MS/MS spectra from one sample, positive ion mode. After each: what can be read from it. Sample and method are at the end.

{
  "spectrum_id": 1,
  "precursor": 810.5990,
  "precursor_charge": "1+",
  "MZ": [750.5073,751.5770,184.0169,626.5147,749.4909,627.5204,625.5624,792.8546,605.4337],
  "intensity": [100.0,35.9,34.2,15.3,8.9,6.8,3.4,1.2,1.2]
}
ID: Best ion formula, uncertain: C46H85NO8P+. A better scan would help confirm this. Much of the strong signal is not assigned to this ion. RT 1257 s.

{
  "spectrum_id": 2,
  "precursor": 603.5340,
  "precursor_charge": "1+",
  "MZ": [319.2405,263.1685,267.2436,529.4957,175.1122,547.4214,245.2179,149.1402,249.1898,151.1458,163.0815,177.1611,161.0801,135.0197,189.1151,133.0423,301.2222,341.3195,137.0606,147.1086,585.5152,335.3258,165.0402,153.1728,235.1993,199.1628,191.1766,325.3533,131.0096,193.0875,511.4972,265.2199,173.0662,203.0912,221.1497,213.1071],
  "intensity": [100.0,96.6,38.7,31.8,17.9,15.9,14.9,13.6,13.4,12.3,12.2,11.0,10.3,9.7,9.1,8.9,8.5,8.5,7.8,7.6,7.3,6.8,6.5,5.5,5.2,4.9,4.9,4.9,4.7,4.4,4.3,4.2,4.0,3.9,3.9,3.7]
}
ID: Best ion formula, uncertain: C39H71O4+. Much of the strong signal is not assigned to this ion. RT 1278 s.

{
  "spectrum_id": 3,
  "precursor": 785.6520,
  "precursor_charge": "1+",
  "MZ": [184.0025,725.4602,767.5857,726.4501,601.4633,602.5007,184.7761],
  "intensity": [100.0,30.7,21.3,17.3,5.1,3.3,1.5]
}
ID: Best ion formula, uncertain: C45H90N2O6P+. A better scan would help confirm this. RT 1320 s.

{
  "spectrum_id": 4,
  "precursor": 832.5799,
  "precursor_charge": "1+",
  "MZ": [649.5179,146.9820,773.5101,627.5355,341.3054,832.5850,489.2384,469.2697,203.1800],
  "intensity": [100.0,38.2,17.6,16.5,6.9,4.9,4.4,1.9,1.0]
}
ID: Tentatively the lipid PC 38:4 (C46H84NO8P, [M+Na]+). RT 1245 s.
Peaks: 146.9820 = C2H5NaO4P+ | 341.3054 = C21H41O3+ | 489.2384 = C25H39NaO6P+ | 627.5355 = C41H71O4+ | 773.5101 = C43H75NaO8P+ | 832.5850 = C46H84NNaO8P+ (precursor)

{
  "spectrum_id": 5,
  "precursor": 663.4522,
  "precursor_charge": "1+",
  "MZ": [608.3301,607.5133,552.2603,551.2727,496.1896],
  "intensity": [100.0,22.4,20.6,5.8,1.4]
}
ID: Composition C42H64O4P+; not identified further. A better scan would help confirm this. Much of the strong signal is not assigned to this ion. RT 1267 s.

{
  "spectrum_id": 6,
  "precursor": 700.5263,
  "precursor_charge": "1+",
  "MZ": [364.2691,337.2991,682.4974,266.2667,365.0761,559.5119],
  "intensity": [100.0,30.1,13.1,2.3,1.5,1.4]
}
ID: Best ion formula, uncertain: C39H75NO7P+. RT 1229 s.

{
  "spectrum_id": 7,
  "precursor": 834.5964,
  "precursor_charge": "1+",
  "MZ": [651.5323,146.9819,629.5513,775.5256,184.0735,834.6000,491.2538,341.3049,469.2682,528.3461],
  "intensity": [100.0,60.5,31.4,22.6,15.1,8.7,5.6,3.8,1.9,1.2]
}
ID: Best ion formula, uncertain: C46H86NNaO8P+. RT 1296 s.
Peaks: 146.9819 = C2H5NaO4P+ | 491.2538 = C25H41NaO6P+ | 629.5513 = C41H73O4+ | 775.5256 = C43H77NaO8P+ | 834.6000 = C46H86NNaO8P+ (precursor)

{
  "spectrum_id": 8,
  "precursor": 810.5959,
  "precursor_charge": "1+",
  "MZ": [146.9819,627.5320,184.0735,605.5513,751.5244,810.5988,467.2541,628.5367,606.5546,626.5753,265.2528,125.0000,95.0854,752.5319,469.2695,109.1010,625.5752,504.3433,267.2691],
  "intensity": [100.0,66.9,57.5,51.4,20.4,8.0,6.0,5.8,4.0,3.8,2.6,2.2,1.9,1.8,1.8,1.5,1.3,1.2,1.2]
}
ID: Composition C44H86NNaO8P+; not identified further. A better scan would help confirm this. RT 1322 s.
Peaks: 146.9819 = C2H5NaO4P+ | 467.2541 = C23H41NaO6P+ | 605.5513 = C39H73O4+ | 627.5320 = C39H72NaO4+ | 751.5244 = C41H77NaO8P+ | 810.5988 = C44H86NNaO8P+ (precursor)

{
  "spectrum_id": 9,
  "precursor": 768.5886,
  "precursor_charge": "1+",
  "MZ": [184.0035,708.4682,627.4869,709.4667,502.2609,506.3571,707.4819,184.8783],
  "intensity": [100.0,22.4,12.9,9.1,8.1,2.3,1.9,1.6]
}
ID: Likely the lipid PC O-36:4 (C44H83NO7P, [M]+). A better scan would help confirm this. RT 1217 s.

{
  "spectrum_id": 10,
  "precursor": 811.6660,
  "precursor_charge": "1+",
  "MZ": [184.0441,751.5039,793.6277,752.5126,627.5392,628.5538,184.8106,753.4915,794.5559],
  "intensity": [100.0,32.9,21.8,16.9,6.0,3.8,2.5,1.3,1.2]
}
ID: Tentatively the lipid SM 42:3;O2 (C47H91N2O6P, [M+H]+). A better scan would help confirm this. RT 1330 s.

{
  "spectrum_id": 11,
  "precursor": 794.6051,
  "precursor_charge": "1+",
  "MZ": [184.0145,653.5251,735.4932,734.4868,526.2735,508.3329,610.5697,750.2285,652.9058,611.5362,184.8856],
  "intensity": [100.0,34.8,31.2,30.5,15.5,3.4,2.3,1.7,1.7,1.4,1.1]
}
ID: Best ion formula, uncertain: C46H85NO7P+. A better scan would help confirm this. RT 1298 s.

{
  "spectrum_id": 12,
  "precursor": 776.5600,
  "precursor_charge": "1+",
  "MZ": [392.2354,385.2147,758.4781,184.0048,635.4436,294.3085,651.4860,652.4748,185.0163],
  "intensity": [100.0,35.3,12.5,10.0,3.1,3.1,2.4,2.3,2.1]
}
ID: Best ion formula, uncertain: C45H79NO7P+. Class: Glycerophospholipids. A better scan would help confirm this. RT 1288 s.
Peaks: 385.2147 = C20H34O5P+ | 392.2354 = C22H35NO3P+

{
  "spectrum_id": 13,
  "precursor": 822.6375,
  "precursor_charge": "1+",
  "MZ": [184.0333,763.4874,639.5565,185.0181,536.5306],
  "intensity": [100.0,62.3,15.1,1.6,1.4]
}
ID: Best ion formula, uncertain: C48H89NO7P+. A better scan would help confirm this. Much of the strong signal is not assigned to this ion. RT 1305 s.

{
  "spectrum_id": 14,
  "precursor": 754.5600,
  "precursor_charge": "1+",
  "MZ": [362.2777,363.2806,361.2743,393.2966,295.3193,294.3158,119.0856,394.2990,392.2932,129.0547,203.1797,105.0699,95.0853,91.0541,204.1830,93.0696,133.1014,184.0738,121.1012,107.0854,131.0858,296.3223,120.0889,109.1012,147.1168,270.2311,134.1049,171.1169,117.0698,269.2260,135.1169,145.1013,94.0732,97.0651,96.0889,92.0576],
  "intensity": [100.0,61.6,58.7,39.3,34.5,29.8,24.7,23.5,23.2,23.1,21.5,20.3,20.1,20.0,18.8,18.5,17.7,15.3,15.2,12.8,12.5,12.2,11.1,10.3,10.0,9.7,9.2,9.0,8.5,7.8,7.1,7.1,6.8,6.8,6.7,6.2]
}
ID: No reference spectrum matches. Formula: undetermined. Low-mass fragments fit 171.1169 C13H15+, 147.1168 C11H15+, 145.1013 C11H13+, 135.1169 C10H15+, 133.1014 C10H13+, 131.0858 C10H11+, 129.0547 C6H9O3+, 121.1012 C9H13+, 119.0856 C9H11+, 117.0698 C9H9+, 109.1012 C8H13+, 107.0854 C8H11+, 105.0699 C8H9+, 97.0651 C6H9O+, 95.0853 C7H11+, 93.0696 C7H9+, 91.0541 C7H7+. RT 1312 s.

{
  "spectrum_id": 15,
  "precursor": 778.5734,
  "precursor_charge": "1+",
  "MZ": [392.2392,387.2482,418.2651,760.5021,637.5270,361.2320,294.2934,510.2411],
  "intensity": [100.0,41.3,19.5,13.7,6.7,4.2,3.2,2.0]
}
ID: Best ion formula, uncertain: C45H81NO7P+. A better scan would help confirm this. RT 1316 s.

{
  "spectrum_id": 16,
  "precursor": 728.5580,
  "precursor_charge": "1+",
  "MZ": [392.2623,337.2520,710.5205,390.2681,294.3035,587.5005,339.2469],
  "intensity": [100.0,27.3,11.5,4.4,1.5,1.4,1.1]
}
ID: Likely the lipid PE 36:1 (C41H80NO8P, [M+H-H2O]+). A better scan would help confirm this. RT 1324 s.
Peaks: 337.2520 = C24H33O+

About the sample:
Species: Homo sapiens
Instrument: LTQ Velos ETD
Material: blood plasma
Method: LC-MS/MS lipidomics, positive mode
Clinical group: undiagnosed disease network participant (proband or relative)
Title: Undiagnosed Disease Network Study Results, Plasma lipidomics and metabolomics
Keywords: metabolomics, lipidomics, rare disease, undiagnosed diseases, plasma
